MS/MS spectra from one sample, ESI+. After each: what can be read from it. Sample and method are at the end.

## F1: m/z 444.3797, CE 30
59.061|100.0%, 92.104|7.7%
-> Low-mass fragments fit 59.061 C2H7N2+. Tentative formulas, best first: C24H50N3O4+ (47% of fragment height). Top candidate: [M+H]+ of C24H49N3O4. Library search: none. RT = 2.3 min

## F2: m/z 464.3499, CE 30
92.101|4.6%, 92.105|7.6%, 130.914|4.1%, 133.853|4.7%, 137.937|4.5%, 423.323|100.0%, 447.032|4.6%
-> Tentative formulas, best first: C24H51NO5P+ (43% of fragment height). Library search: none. RT = 2.4 min

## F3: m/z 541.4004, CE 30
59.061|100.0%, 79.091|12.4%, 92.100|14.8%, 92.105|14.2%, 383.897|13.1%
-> Tentative composition C26H58N2O7P+. Another ion of the same compound would help confirm this. RT = 2.4 min.
Peaks: m/z 59.061 C2H7N2+

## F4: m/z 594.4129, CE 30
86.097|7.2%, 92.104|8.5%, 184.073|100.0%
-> Probably PC 22:0, C30H60NO8P, as [M+H]+. RT = 2.3 min.
Peaks: m/z 86.097 C5H12N+; m/z 184.073 C5H15NO4P+

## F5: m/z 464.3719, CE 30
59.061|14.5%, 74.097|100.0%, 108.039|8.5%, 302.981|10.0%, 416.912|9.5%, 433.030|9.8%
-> Tentative composition C28H50NO4+. This scan alone may not settle the call. RT = 2.5 min.
Peaks: m/z 74.097 C4H12N+

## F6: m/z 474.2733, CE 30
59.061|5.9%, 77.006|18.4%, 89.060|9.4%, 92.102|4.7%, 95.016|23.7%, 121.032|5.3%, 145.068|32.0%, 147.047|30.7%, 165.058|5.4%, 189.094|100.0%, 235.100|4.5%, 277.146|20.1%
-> Low-mass fragments fit 89.060 C4H9O2+, 59.061 C2H7N2+. No confident formula. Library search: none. RT = 1.7 min

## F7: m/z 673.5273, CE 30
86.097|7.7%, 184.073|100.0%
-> C37H74N2O6P+; most likely C37H73N2O6P as [M+H]+. No structure assigned. RT = 2.6 min.
Peaks: m/z 86.097 C5H12N+; m/z 184.073 C5H15NO4P+

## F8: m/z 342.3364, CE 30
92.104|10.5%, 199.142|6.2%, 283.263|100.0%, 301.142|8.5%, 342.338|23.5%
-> Composition C21H44NO2+; not identified further. RT = 1.8 min

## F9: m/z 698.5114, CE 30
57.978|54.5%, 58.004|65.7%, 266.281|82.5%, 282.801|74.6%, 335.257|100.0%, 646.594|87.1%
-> Tentative composition C39H73NO7P+. Much of the strong signal is not assigned to this ion. RT = 2.6 min

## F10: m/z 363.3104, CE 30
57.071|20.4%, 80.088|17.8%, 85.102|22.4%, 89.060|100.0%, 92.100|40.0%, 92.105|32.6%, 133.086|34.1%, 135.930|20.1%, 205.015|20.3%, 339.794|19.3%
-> [M+H]+ of C20H42O5; a weak lead is 3,6,9,12-Tetraoxatetracosan-1-ol, CCCCCCCCCCCCOCCOCCOCCOCCO or something close to it. Class: Organooxygen compounds. RT = 1.7 min.
Peaks: m/z 57.071 C4H9+; m/z 85.102 C6H13+
Ranked candidates for C20H42O5 [M+H]+: 3,6,9,12-Tetraoxatetracosan-1-ol, CCCCCCCCCCCCOCCOCCOCCOCCO, p=51%; not listed, p=49%

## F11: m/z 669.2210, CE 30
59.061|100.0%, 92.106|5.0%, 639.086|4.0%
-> Low-mass fragments fit 59.061 C2H7N2+. Tentative formulas, best first: C34H38ClN2O10+ (51% of fragment height). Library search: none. RT = 2.3 min

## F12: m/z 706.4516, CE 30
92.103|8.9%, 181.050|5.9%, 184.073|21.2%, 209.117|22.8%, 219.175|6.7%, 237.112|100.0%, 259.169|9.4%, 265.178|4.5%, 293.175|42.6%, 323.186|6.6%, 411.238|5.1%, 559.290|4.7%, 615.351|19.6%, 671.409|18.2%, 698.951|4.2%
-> Tentative composition C39H64NO10+. RT = 1.8 min.
Peaks: m/z 181.050 C9H9O4+; m/z 184.073 C9H12O4+•; m/z 209.117 C12H17O3+; m/z 219.175 C15H23O+; m/z 237.112 C13H17O4+; m/z 259.169 C17H23O2+; m/z 293.175 C17H25O4+; m/z 323.186 C18H27O5+; m/z 411.238 C22H35O7+

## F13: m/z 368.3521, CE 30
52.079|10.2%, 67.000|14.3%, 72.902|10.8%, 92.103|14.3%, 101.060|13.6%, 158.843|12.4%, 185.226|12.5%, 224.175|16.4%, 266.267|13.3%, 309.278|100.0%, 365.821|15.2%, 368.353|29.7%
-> Tentative composition C23H46NO2+. RT = 1.9 min

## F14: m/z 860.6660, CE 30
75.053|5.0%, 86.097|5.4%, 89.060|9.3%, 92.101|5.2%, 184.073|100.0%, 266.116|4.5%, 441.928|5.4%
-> Low-mass fragments fit 89.060 C4H9O2+, 86.097 C5H12N+. No confident formula. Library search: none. The spectrum may be mixed. RT = 2.3 min

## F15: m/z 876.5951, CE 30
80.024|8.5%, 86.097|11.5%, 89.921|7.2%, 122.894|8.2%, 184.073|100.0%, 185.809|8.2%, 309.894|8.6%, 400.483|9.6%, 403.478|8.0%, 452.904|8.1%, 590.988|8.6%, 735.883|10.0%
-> Tentative composition C46H87NO12P+. RT = 2.3 min.
Peaks: m/z 86.097 C5H12N+; m/z 184.073 C5H15NO4P+

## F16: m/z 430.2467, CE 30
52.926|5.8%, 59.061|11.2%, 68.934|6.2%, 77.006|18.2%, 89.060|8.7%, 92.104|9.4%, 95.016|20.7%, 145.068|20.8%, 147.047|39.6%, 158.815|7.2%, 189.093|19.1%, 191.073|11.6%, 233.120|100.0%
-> Low-mass fragments fit 89.060 C4H9O2+, 59.061 C2H7N2+. No confident formula. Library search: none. RT = 1.8 min

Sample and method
Organism or sample type: Homo sapiens
Mass spectrometer: Thermo Q Exactive Orbitrap
Run details: method: lipidomics, positive mode; material: cultured CD34+-derived reticulocytes; extract: MeOH:MeCN:H2O (5:3:2)
Project: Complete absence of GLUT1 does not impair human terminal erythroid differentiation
